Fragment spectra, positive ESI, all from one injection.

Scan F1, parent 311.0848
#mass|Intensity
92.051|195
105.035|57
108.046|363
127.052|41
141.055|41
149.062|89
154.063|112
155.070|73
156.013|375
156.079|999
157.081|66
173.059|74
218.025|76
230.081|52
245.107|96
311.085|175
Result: Ion formula probably C12H15N4O4S+. A better scan would help confirm this. Confidence 0.53. Eluted at 233 s.
Possible structures for C12H14N4O4S [M+H]+ (probability): 0.17 Sulfadimethoxine, COc1cc(NS(=O)(=O)c2ccc(N)cc2)nc(OC)n1; 0.05 Sulfadoxine, COc1ncnc(NS(=O)(=O)c2ccc(N)cc2)c1OC; 0.78 not listed
Peak assignments: 92.051 C6H6N+; 105.035 C7H5O+; 108.046 C6H6NO+; 127.052 C5H7N2O2+ loss of C7H8N2O2S; 141.055 C7H9O3+ loss of C5H6N4OS; 155.070 C8H11O3+ loss of C4H4N4OS; 156.013 C6H6NO2S+ loss of C6H9N3O2; 218.025 C6H8N3O4S+ loss of C6H7N; 245.107 C12H13N4O2+ loss of H2O2S

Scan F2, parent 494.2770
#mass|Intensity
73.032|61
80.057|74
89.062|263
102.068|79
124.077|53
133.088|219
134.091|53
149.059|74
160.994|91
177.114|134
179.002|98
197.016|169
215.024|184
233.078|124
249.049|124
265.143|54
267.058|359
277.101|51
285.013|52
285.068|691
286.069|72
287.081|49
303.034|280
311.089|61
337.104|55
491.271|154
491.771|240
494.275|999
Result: Ion formula probably C24H41NNaO8+. Another ion of the same compound would help confirm this. Much of the strong signal is not assigned to this ion. Eluted at 234 s.

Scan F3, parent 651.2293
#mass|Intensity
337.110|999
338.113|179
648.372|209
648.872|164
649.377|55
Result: Tentative formulas, best first: C31H39O15+ 0.23. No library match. Eluted at 247 s.

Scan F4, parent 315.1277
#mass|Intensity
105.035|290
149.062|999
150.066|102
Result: Likely Diethylene glycol dibenzoate, O=C(OCCOCCOC(=O)c1ccccc1)c1ccccc1 or a close isomer (C18H18O5, [M+H]+). Confidence 0.89. Eluted at 252 s.
Possible structures for C18H18O5 [M+H]+ (probability): 0.48 Diethylene glycol dibenzoate, O=C(OCCOCCOC(=O)c1ccccc1)c1ccccc1; 0.52 not listed
Peak assignments: 105.035 C7H5O+; 149.062 C9H9O2+ loss of C9H10O3

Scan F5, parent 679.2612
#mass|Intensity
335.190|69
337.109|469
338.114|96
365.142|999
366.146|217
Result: Tentative formulas, best first: C33H43O15+ 0.49. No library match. Eluted at 257 s.

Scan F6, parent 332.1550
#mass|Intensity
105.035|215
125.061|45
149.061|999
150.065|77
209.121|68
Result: Formula: undetermined. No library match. Eluted at 258 s.

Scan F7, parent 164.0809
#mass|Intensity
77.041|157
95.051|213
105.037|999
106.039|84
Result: Ion formula probably C10H11O2+. The selected precursor is its M+1 isotope peak. Eluted at 273 s.

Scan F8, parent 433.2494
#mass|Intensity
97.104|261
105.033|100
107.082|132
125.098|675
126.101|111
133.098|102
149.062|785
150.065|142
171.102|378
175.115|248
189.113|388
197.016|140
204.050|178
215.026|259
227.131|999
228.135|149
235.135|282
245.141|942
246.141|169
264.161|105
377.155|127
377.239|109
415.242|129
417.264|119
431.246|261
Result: Precursor loses H2O to 415.242. Tentative formulas, best first: C19H37N4O5S+ 0.12. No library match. Eluted at 290 s.

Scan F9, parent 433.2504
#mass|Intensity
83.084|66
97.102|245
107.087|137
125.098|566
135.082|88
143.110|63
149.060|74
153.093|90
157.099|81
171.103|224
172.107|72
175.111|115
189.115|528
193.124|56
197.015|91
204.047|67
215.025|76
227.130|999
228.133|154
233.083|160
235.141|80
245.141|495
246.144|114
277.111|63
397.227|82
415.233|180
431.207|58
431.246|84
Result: Small ions: 107.087 C8H11+, 97.102 C7H13+, 83.084 C6H11+. Formula: undetermined. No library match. Eluted at 294 s.

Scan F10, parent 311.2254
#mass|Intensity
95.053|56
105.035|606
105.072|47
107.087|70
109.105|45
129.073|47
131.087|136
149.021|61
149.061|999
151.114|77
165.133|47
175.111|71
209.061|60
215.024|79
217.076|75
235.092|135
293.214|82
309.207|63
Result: Composition C18H31O4+; not identified further. A better scan would help confirm this. Confidence 0.92. Eluted at 297 s.
Peak assignments: 105.035 C7H5O+; 105.072 C8H9+; 107.087 C8H11+; 131.087 C10H11+ loss of C8H20O4; 149.061 C9H9O2+ loss of C9H22O2; 293.214 C18H29O3+ loss of H2O

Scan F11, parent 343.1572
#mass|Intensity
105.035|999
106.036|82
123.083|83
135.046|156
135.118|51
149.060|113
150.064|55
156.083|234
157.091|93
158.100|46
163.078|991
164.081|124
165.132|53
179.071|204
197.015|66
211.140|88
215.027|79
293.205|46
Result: Composition C20H23O5+; not identified further. A better scan would help confirm this. Much of the strong signal is not assigned to this ion. Eluted at 298 s.

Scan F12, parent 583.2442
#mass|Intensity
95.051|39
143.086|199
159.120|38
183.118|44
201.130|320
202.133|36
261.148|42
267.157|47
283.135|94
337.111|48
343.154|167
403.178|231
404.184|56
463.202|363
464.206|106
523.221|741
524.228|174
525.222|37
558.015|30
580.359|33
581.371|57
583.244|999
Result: Ion formula probably C26H40NaO13+. A better scan would help confirm this. Confidence 0.69. Eluted at 303 s.
Peak assignments: 95.051 C6H7O+; 143.086 C11H11+; 183.118 C14H15+; 201.130 C14H17O+; 283.135 C18H19O3+; 343.154 C18H24NaO5+; 463.202 C24H31O9+ loss of C2H9NaO4; 583.244 precursor

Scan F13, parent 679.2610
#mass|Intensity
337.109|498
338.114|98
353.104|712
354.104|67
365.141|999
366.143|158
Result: Tentative formulas, best first: C33H43O15+ 0.52. If right, neutral C33H42O15, [M+H]+. Under C33H43O15+: fragments: 353.104 C20H17O6+, 337.109 C20H17O5+. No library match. Eluted at 306 s.

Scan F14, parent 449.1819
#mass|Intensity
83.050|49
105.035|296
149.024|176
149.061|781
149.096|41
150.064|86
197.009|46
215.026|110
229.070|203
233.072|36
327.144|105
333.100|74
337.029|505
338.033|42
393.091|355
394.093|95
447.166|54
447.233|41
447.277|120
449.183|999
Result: Ion formula probably C21H30NaO9+. A better scan would help confirm this. Confidence 0.79. Eluted at 310 s.
Peak assignments: 83.050 C5H7O+; 105.035 C7H5O+; 149.024 C8H5O3+; 149.061 C9H9O2+; 149.096 C10H13O+; 197.009 C8H5O6+; 449.183 precursor

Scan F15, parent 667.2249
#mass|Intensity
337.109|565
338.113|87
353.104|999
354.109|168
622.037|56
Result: Tentative formulas, best first: C31H39O16+ 0.65. If right, neutral C31H38O16, [M+H]+. Under C31H39O16+: fragments: 353.104 C20H17O6+, 337.109 C20H17O5+. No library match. Eluted at 311 s.

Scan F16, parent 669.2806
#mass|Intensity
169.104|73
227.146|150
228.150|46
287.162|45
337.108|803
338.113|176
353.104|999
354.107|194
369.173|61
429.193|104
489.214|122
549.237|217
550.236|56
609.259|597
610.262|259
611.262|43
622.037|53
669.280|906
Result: Ion formula probably C30H46NaO15+. Confidence 0.69. Eluted at 316 s.
Peak assignments: 227.146 C16H19O+; 369.173 C15H29O10+; 489.214 C24H34NaO9+ loss of C6H12O6; 669.280 precursor

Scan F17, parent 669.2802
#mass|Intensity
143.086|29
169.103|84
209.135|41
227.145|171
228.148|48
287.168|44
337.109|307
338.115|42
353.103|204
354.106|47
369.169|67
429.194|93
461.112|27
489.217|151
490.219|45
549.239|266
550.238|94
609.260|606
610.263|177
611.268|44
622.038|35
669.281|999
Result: Ion formula probably C30H46NaO15+. A better scan would help confirm this. Confidence 0.69. Eluted at 319 s.
Peak assignments: 143.086 C11H11+; 169.103 C13H13+; 209.135 C16H17+; 227.145 C16H19O+; 369.169 C20H26NaO5+; 489.217 C19H37O14+ loss of C11H9NaO; 549.239 C28H37O11+ loss of C2H9NaO4; 669.281 precursor

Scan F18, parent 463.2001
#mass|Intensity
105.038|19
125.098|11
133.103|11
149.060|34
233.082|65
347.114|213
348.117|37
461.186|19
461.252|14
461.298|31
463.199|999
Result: Ion C22H32NaO9+, likely [M+Na]+ of C22H32O9; structure open. A better scan would help confirm this. Confidence 0.71. Eluted at 320 s.
Peak assignments: 125.098 C8H13O+; 133.103 C10H13+; 149.060 C9H9O2+; 347.114 C16H20NaO7+ loss of C6H12O2; 463.199 precursor

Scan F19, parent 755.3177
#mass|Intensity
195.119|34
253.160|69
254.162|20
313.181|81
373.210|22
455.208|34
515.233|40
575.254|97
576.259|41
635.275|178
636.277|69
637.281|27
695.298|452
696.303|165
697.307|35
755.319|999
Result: Ion formula probably C34H52NaO17+. Confidence 0.67. Eluted at 328 s.
Peak assignments: 195.119 C15H15+; 695.298 C34H47O15+ loss of H5NaO2; 755.319 precursor

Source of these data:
Organism or sample type: Homo sapiens
Acquired on: maXis
Preparation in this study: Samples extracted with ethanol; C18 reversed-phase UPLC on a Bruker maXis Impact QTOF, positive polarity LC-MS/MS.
Clinical group: healthy late preterm infant
Material: skin swab
Method: C18 RP-UPLC maXis Impact positive mode
Keywords: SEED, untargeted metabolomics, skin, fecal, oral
